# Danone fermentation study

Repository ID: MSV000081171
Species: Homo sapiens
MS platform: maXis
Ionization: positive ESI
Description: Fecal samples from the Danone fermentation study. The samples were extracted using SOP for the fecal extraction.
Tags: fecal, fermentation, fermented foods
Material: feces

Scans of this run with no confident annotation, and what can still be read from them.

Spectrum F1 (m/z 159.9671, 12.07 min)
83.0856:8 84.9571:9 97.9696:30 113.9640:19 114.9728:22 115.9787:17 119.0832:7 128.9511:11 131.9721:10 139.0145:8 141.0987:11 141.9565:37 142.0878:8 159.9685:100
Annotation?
Likely inorganic or metal-containing ion. (p = 0.80)

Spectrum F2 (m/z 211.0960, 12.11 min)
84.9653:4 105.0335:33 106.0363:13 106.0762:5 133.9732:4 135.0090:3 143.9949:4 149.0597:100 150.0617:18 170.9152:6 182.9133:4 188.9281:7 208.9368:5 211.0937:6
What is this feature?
Likely 2-(2-Hydroxyethoxy)ethyl benzoate, O=C(OCCOCCO)c1ccccc1 (C11H14O4, [M+H]+). Likely class: Benzene and substituted derivatives. This scan alone may not settle the call. (p = 0.73).
Structure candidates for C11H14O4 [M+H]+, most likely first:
2-(2-Hydroxyethoxy)ethyl benzoate, O=C(OCCOCCO)c1ccccc1, p=73%
not listed, p=27%
Peak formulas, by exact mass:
211.0937 C11H15O4+ precursor
149.0597 C9H9O2+ (piece *CCOC(=O)c1ccccc1)
105.0335 C7H5O+ benzoyl

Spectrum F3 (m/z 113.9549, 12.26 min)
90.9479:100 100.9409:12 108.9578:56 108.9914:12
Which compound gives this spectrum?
Likely inorganic or metal-containing ion. This scan alone may not settle the call. (p = 0.62)

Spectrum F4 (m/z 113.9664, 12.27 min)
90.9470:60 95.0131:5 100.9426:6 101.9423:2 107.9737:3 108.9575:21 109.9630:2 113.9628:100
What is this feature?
Likely inorganic or metal-containing ion. This scan alone may not settle the call. (p = 0.78)

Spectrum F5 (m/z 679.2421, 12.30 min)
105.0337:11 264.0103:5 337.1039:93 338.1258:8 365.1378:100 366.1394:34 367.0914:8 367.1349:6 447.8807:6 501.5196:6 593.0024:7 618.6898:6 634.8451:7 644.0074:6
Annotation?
Tentative composition C35H35N8O5S+. (p = 0.58).
Peak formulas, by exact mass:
105.0337 C7H5O+

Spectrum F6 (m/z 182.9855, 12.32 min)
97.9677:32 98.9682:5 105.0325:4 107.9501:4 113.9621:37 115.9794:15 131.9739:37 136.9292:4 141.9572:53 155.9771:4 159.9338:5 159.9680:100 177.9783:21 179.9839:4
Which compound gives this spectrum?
Likely inorganic or metal-containing ion. (p = 0.80)

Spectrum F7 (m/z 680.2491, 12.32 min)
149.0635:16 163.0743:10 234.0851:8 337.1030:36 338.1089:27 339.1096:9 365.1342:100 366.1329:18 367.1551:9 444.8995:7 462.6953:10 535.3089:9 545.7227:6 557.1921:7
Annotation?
Tentative composition C35H35N8O5S+. The selected precursor is its M+1 isotope peak. (p = 0.56)

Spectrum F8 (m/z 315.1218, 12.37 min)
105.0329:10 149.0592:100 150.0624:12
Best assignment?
Likely Diethylene glycol dibenzoate, O=C(OCCOCCOC(=O)c1ccccc1)c1ccccc1 or a close isomer (C18H18O5, [M+H]+). (p = 0.89).
Structure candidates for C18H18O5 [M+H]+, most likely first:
Diethylene glycol dibenzoate, O=C(OCCOCCOC(=O)c1ccccc1)c1ccccc1, p=42%
not listed, p=58%
Peak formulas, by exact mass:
149.0592 C9H9O2+
105.0329 C7H5O+

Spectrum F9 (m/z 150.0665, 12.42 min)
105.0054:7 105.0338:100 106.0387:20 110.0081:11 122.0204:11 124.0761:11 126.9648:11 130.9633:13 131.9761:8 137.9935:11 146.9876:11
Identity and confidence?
Ion formula C7H8N3O+; adduct and structure open. This scan alone may not settle the call.

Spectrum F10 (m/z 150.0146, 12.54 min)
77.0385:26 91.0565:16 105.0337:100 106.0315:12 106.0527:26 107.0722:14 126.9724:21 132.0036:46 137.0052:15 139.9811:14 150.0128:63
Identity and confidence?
Losses from the precursor: H2O to 132.0036. By mass alone: 77.0385 C6H5+. No confident formula. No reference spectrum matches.

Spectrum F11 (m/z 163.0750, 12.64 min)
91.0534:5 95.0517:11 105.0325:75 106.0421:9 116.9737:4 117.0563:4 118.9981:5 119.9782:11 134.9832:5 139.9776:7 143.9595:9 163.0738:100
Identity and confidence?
Tentative composition C10H11O2+. (p = 0.66).
Structure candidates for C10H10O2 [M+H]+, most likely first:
Benzoylacetone, CC(=O)CC(=O)c1ccccc1, p=44%
Allyl benzoate, C=CCOC(=O)c1ccccc1, p=4%
not listed, p=52%
Peak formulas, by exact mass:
163.0738 C10H11O2+ precursor
106.0421 C7H6O+•
105.0325 C7H5O+
91.0534 C7H7+

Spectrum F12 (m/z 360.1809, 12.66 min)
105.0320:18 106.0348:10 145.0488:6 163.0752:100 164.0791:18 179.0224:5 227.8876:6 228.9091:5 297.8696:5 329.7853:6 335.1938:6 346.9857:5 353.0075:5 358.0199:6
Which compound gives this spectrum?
Likely Di(propylene glycol) dibenzoate, CC(COCC(C)OC(=O)c1ccccc1)OC(=O)c1ccccc1 or a close isomer (C20H22O5, [M+NH4]+). Likely class: Benzene and substituted derivatives. This scan alone may not settle the call. (p = 0.79).
Structure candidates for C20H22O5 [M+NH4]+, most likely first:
Di(propylene glycol) dibenzoate, CC(COCC(C)OC(=O)c1ccccc1)OC(=O)c1ccccc1, p=46%
2-(2-benzoyloxypropoxy)propyl benzoate, CC(COC(=O)c1ccccc1)OCC(C)OC(=O)c1ccccc1, p=19%
2-(1-benzoyloxypropan-2-yloxy)propyl benzoate, CC(COC(=O)c1ccccc1)OC(C)COC(=O)c1ccccc1, p=9%
3-(3-benzoyloxypropoxy)propyl benzoate, O=C(OCCCOCCCOC(=O)c1ccccc1)c1ccccc1, p=8%
not listed, p=18%
Peak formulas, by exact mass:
163.0752 C10H11O2+
145.0488 C6H9O4+

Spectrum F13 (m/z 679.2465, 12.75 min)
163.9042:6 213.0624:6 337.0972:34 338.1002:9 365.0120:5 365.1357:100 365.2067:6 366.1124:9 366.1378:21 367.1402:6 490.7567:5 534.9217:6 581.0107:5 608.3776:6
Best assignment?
C35H35N8O5S+; most likely C35H34N8O5S as [M+H]+. No structure assigned. This scan alone may not settle the call. (p = 0.74).
Structure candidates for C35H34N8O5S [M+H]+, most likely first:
[C-]#[N+]C(=Cc1cc2c(s1)-c1ccc(N(C)CCOC(=O)NCc3ccc(COc4nc(N)nc5nc[nH]c45)cc3)cc1C2(C)C)C(=O)OC, p=24%
COC(=O)C(C#N)=Cc1cc2c(s1)-c1ccc(N(C)CCOC(=O)NCc3ccc(COc4nc(N)nc5nc[nH]c45)cc3)cc1C2(C)C, p=12%
not listed, p=64%

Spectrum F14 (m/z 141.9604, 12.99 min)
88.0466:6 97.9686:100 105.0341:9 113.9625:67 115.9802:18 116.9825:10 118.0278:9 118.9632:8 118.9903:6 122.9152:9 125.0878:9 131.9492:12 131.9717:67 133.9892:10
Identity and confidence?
Likely inorganic or metal-containing ion. (p = 0.80)

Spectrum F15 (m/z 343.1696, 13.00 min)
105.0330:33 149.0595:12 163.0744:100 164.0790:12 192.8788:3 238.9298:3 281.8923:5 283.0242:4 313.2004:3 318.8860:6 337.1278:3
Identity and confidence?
Formula candidates: C24H23O2+, score 0.31. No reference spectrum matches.
